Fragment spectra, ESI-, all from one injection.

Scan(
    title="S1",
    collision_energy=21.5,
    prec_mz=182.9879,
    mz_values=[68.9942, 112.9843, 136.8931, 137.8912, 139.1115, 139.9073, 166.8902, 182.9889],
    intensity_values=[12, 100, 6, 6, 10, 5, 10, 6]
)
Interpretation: Reads as inorganic or metal-containing ion. Estimated probability 0.80. The spectrum may be mixed. tR 1355 s.

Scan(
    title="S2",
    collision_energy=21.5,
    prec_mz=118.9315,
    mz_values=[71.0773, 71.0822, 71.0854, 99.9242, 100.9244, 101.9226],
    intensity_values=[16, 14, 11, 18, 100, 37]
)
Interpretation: Reads as inorganic or metal-containing ion. Estimated probability 0.80. The spectrum may be mixed. tR 1355 s.

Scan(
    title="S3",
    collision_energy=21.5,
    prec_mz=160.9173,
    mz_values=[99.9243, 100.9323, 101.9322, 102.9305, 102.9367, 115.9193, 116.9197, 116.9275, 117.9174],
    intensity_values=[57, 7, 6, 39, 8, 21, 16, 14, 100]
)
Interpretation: Reads as inorganic or metal-containing ion. Estimated probability 0.80. The spectrum may be mixed. tR 1355 s.

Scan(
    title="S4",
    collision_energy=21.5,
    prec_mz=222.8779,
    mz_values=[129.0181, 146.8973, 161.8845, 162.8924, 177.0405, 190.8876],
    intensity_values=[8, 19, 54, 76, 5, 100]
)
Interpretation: Reads as inorganic or metal-containing ion. Estimated probability 0.80. tR 1355 s.

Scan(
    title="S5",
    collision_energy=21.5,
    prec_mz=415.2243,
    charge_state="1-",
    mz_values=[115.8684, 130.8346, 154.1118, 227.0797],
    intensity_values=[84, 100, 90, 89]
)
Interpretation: Ion formula probably C23H31N2O5-. Some main peaks are unassigned, so the spectrum may be mixed. tR 1356 s.

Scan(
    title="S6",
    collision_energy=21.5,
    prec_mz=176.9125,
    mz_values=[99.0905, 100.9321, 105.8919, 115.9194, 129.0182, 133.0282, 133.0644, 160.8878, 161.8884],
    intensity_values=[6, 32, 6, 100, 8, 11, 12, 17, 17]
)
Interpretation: Reads as inorganic or metal-containing ion. Estimated probability 0.80. tR 1356 s.

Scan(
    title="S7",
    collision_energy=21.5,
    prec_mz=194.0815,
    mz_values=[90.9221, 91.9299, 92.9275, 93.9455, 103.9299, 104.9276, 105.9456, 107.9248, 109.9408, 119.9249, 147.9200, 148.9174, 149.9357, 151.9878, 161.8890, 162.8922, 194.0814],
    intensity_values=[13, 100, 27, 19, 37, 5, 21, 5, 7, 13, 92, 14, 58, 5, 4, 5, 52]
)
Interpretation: Reads as inorganic or metal-containing ion. Estimated probability 0.80. The spectrum may be mixed. tR 1356 s.

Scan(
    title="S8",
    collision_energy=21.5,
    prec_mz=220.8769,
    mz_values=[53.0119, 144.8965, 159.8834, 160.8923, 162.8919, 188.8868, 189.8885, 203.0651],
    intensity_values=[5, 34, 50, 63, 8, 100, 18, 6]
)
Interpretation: Reads as inorganic or metal-containing ion. Estimated probability 0.80. tR 1356 s.

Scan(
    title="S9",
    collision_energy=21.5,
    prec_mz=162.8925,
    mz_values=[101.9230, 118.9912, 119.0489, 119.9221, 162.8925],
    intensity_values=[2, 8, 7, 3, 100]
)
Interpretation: Reads as inorganic or metal-containing ion. This scan alone may not settle the call. Estimated probability 0.78. tR 1356 s.

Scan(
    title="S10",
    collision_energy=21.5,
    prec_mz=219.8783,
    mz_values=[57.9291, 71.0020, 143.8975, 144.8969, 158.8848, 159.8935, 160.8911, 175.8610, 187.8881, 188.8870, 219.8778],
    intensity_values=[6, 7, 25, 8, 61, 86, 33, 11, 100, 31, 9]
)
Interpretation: Reads as inorganic or metal-containing ion. Estimated probability 0.80. tR 1356 s.

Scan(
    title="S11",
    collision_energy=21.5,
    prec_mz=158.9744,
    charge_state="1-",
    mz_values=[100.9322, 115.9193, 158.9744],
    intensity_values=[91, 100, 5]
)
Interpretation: Reads as inorganic or metal-containing ion. Estimated probability 0.80. tR 1357 s.

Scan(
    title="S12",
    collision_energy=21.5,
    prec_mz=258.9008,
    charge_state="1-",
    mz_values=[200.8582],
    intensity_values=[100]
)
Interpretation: Reads as inorganic or metal-containing ion. This scan alone may not settle the call. Estimated probability 0.78. tR 1357 s.

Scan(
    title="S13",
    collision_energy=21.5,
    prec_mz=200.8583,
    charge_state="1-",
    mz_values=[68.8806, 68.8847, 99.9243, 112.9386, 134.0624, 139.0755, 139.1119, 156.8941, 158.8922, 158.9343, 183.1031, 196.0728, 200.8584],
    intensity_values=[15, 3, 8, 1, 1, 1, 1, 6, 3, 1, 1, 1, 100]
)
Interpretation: Reads as inorganic or metal-containing ion. Estimated probability 0.80. tR 1357 s.

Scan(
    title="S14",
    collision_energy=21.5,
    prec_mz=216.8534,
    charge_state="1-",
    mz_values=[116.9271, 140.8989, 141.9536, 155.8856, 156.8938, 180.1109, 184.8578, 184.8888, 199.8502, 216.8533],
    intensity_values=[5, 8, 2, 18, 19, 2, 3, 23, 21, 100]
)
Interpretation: Reads as inorganic or metal-containing ion. Estimated probability 0.80. tR 1357 s.

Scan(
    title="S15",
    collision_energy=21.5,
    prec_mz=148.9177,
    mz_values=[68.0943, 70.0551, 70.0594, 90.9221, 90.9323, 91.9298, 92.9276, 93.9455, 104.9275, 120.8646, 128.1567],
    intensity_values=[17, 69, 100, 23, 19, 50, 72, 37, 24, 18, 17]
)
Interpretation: Reads as inorganic or metal-containing ion. This scan alone may not settle the call. Estimated probability 0.78. tR 1357 s.

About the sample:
Organism or sample type: Solanum lycopersicum
Mass spectrometer: Thermo Q Exactive Plus Orbitrap
Sample: method: C30 reversed phase, negative mode; treatment: hypoxia (48 h waterlogging); extract: isopropanol/chloroform/methanol lipid extraction; strain: Moneymaker; material: roots
Study: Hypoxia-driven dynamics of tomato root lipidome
